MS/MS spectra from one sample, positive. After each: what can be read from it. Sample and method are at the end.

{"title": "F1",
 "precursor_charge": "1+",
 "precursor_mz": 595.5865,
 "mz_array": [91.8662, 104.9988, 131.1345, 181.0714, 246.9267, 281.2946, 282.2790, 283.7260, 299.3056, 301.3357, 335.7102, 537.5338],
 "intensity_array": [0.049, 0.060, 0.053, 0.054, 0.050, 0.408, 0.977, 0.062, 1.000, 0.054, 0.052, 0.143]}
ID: Formula candidates: C36H75N4O2+ (67% of fragment height). Elutes at 3450 s.

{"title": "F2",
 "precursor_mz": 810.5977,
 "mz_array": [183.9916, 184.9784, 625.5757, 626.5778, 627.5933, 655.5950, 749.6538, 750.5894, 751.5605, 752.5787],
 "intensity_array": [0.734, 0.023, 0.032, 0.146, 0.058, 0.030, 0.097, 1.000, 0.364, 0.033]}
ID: Tentative composition C46H85NO8P+. This scan alone may not settle the call. Confidence 0.71. Elutes at 3455 s.
Peak assignments: 183.9916 C7H5O4P+•; 627.5933 C39H79O5+ loss of C7H6NO3P; 751.5605 C44H80O7P+ loss of C2H5NO

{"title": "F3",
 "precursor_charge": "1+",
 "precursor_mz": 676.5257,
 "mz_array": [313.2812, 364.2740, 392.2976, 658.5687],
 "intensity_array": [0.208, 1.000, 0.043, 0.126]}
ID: Composition C37H75NO7P+; not identified further. Class: Glycerophospholipids. This scan alone may not settle the call. Confidence 0.97. Elutes at 3461 s.

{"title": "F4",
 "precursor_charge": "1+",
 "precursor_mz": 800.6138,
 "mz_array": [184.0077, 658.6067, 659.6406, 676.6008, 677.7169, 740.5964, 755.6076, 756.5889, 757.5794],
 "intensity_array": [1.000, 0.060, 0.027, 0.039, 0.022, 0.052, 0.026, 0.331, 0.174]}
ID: Tentative composition C45H87NO8P+. Elutes at 3466 s.

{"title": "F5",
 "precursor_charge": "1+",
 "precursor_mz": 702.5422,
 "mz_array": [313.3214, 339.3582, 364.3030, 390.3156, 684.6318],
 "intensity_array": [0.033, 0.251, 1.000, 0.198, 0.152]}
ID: Tentative composition C39H77NO7P+. This scan alone may not settle the call. Elutes at 3467 s.

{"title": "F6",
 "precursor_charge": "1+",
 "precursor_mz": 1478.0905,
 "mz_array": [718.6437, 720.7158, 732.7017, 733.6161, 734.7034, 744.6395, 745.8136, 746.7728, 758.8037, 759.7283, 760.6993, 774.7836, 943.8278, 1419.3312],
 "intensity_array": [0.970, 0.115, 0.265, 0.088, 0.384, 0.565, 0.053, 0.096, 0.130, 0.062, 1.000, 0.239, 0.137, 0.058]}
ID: Composition C82H156N2NaO14P2+; not identified further. This ion alone may not settle the call. Much of the strong signal is not assigned to this ion. Elutes at 3476 s.

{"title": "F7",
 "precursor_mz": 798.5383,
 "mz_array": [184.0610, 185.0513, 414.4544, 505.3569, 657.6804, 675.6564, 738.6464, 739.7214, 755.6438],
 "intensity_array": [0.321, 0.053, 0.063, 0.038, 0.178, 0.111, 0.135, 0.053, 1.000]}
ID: Tentative composition C45H78NNaO7P+. This scan alone may not settle the call. Much of the strong signal is not assigned to this ion. Elutes at 3476 s.

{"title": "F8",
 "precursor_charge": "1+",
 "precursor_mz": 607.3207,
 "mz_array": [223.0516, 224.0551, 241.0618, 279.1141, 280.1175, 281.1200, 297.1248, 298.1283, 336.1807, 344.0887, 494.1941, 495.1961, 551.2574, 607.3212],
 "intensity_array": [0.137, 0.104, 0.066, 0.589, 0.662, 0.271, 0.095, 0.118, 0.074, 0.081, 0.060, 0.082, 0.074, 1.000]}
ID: Tentative composition C33H51O6P2+. The selected precursor is its M+2 isotope peak. Elutes at 3476 s.

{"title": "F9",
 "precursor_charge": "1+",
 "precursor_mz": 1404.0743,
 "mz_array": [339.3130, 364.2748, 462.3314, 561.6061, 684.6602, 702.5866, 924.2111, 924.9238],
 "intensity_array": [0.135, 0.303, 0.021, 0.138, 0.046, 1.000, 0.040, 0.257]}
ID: Tentative composition C78H153N2O14P2+. This ion alone may not settle the call. Much of the strong signal is not assigned to this ion. Elutes at 3478 s.

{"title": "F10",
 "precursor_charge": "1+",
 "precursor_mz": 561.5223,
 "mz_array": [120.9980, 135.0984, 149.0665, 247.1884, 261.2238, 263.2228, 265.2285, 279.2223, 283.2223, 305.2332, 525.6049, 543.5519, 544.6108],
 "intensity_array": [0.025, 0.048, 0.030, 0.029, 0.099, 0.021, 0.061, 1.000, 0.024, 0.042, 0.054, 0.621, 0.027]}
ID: Tentative composition C37H69O3+. This scan alone may not settle the call. Much of the strong signal is not assigned to this ion. Elutes at 3479 s.

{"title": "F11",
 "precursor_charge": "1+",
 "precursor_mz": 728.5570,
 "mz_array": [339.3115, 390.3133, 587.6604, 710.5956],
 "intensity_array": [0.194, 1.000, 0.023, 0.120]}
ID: Tentative composition C41H79NO7P+. Confidence 0.74. Elutes at 3487 s.

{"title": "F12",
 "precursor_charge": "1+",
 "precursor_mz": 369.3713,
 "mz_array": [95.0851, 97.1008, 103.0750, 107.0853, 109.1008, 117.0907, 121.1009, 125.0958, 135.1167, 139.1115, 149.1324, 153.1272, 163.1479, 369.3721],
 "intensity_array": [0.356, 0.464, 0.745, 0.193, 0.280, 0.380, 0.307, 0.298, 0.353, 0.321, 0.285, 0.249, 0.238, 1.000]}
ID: Tentative composition C24H49O2+. Class: Fatty Acyls. Confidence 0.89. Elutes at 3491 s.
Peak assignments: 95.0851 C7H11+; 97.1008 C7H13+; 103.0750 C5H11O2+; 107.0853 C8H11+; 109.1008 C8H13+; 117.0907 C6H13O2+; 121.1009 C9H13+; 125.0958 C8H13O+; 135.1167 C10H15+; 139.1115 C9H15O+; 149.1324 C11H17+; 153.1272 C10H17O+; 163.1479 C12H19+; 369.3721 C24H49O2+ precursor

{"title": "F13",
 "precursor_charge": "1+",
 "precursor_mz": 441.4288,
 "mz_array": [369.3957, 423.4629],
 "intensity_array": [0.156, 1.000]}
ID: Tentative composition C28H57O3+. This ion alone may not settle the call. Much of the strong signal is not assigned to this ion. Elutes at 3492 s.

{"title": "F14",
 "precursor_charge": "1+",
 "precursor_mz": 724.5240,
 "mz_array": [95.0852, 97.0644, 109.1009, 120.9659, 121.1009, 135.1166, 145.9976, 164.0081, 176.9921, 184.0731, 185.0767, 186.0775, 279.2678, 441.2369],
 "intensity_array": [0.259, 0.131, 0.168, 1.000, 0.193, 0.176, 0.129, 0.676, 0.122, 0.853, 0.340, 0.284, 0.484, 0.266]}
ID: Composition C39H76NNaO7P+; not identified further. Class: Glycerophospholipids. Confidence 0.96. Elutes at 3497 s.
Peak assignments: 95.0852 C7H11+; 97.0644 C6H9O+; 109.1009 C8H13+; 121.1009 C9H13+; 135.1166 C10H15+; 145.9976 C2H6NNaO3P+; 164.0081 C2H8NNaO4P+; 176.9921 C3H7NaO5P+; 279.2678 C19H35O+; 441.2369 C21H39NaO6P+

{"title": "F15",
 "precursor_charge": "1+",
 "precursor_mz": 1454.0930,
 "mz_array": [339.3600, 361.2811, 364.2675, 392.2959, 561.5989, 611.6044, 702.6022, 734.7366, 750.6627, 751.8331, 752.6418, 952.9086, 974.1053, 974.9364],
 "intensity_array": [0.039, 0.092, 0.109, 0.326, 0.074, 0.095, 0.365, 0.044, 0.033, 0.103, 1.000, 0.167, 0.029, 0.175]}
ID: Tentative composition C80H156N2NaO14P2+. This ion alone may not settle the call. Much of the strong signal is not assigned to this ion. Elutes at 3501 s.

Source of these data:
Species: Homo sapiens
Mass spectrometer: LTQ Orbitrap Velos
Sample: method: lipidomics, positive mode; time: 7 hours; treatment: MERS-CoV expressing RFP infection; material: Calu-3 2B4 cells
Project: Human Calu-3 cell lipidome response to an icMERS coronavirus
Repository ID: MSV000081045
